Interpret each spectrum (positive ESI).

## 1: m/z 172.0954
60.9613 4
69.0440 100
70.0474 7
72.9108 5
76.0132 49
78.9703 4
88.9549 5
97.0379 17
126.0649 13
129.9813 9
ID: Composition C8H14NO3+; not identified further. A better scan would help confirm this. Much of the strong signal is not assigned to this ion. Observed at 233 s.

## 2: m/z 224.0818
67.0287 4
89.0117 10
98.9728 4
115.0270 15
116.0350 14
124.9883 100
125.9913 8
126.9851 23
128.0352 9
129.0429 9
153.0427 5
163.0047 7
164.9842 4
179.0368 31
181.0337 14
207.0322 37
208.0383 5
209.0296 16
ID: Composition C12H15ClNO+; not identified further. A better scan would help confirm this. Much of the strong signal is not assigned to this ion. Observed at 243 s.

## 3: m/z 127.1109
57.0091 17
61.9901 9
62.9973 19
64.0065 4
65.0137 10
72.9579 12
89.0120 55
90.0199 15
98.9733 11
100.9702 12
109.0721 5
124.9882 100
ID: Tentative composition C8H15O+. Much of the strong signal is not assigned to this ion. Observed at 244 s.

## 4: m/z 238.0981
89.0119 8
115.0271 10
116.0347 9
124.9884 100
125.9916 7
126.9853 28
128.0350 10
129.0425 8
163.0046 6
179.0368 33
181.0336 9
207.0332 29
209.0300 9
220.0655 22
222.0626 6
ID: Tentative composition C13H17ClNO+. A better scan would help confirm this. Much of the strong signal is not assigned to this ion. Observed at 245 s.

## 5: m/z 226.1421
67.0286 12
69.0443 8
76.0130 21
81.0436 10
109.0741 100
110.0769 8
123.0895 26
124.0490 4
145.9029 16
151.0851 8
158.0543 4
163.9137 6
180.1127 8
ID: Composition C12H20NO3+; not identified further. A better scan would help confirm this. Observed at 250 s.

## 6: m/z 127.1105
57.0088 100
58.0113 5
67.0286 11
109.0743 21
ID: Tentative composition C8H15O+. A better scan would help confirm this. Much of the strong signal is not assigned to this ion. Observed at 266 s.

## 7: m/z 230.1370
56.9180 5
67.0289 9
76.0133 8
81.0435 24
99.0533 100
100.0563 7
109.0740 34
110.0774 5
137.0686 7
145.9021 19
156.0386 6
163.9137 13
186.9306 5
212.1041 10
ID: Composition C11H20NO4+; not identified further. A better scan would help confirm this. Observed at 272 s.

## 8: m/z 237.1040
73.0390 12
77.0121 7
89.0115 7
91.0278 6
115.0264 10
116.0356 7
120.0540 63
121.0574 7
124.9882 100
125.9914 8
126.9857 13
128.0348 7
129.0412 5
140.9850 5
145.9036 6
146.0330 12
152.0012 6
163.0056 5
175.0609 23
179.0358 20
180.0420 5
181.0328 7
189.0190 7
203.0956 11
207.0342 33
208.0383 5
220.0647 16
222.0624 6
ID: No confident formula. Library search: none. Observed at 282 s.

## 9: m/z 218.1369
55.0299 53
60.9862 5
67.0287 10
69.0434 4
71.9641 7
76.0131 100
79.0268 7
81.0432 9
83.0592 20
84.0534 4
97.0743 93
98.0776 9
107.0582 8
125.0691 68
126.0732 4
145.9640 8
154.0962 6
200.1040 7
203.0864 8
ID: Composition C10H20NO4+; not identified further. A better scan would help confirm this. Much of the strong signal is not assigned to this ion. Observed at 287 s.

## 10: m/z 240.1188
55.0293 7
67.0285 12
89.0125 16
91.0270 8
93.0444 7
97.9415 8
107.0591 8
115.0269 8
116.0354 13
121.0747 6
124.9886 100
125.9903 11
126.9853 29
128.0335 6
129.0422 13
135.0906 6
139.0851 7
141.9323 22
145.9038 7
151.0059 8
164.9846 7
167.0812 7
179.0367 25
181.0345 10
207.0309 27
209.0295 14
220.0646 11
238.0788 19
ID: Composition C10H19NNaO4+; not identified further. This ion alone may not settle the call. Much of the strong signal is not assigned to this ion. Observed at 288 s.

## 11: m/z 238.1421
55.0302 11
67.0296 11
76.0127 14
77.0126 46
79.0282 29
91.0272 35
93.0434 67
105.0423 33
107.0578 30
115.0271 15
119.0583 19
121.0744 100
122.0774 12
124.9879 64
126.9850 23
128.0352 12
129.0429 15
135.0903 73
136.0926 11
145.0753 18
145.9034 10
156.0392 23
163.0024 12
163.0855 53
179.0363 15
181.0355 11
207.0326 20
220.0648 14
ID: Composition C13H20NO3+; not identified further. A better scan would help confirm this. Observed at 293 s.

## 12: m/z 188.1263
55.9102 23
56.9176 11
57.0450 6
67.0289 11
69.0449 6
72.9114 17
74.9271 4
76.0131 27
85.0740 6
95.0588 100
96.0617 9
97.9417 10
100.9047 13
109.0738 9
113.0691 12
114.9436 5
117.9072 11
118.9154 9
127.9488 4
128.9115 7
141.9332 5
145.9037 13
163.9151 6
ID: Composition C9H18NO3+; not identified further. A better scan would help confirm this. Much of the strong signal is not assigned to this ion. Observed at 298 s.

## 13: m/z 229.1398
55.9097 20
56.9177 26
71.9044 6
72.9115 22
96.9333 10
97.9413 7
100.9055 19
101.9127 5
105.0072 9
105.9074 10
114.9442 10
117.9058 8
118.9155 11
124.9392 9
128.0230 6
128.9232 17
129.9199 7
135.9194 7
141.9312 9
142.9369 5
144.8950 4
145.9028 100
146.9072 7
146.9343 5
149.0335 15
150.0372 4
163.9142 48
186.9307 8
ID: Likely inorganic or metal-containing ion. A better scan would help confirm this. Confidence 0.65. Observed at 308 s.

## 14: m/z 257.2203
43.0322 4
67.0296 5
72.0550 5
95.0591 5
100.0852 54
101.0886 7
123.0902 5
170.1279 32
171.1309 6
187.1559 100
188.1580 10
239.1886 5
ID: C14H29N2O2+; most likely C14H28N2O2 as [M+H]+. No structure assigned. A better scan would help confirm this. Confidence 0.92. Observed at 310 s.
Assigned peaks: 67.0296 = C3H3N2+; 95.0591 = C5H7N2+
Structure candidates for C14H28N2O2 [M+H]+, most likely first: N-[6-(butanoylamino)hexyl]butanamide, CCCC(=O)NCCCCCCNC(=O)CCC (30%); something else (70%)

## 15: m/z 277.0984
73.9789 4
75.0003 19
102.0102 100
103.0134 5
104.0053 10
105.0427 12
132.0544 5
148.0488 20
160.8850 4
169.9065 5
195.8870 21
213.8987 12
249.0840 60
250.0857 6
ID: Composition C14H17N2O2S+; not identified further. A better scan would help confirm this. Observed at 349 s.

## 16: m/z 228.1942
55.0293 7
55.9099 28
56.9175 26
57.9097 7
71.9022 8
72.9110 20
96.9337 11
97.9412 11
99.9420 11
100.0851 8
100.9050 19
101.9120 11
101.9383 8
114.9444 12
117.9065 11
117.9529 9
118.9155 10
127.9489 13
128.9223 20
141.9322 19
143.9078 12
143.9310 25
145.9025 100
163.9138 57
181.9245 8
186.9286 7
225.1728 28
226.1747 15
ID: Composition C13H26NO2+; not identified further. A better scan would help confirm this. Much of the strong signal is not assigned to this ion. Observed at 394 s.

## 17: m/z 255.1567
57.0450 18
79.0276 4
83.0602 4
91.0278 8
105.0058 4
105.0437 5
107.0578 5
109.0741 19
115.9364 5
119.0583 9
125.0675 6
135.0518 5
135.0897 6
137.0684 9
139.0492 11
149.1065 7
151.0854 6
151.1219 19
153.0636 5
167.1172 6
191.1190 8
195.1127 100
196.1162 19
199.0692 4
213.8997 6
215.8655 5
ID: Composition C14H23O4+; not identified further. A better scan would help confirm this. Much of the strong signal is not assigned to this ion. Observed at 398 s.

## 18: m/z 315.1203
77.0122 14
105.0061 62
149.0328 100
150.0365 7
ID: Composition C18H19O5+; not identified further. A better scan would help confirm this. Much of the strong signal is not assigned to this ion. Observed at 456 s.

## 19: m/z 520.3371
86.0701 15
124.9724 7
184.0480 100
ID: C26H51NO7P+; most likely C26H51NO7P as [M]+. No structure assigned. Class: Glycerophospholipids. A better scan would help confirm this. Confidence 0.71. Observed at 494 s.

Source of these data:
Sample origin: Mus musculus
MS platform: impact II
Method: reversed-phase C18, positive mode, Impact II QTOF
Project: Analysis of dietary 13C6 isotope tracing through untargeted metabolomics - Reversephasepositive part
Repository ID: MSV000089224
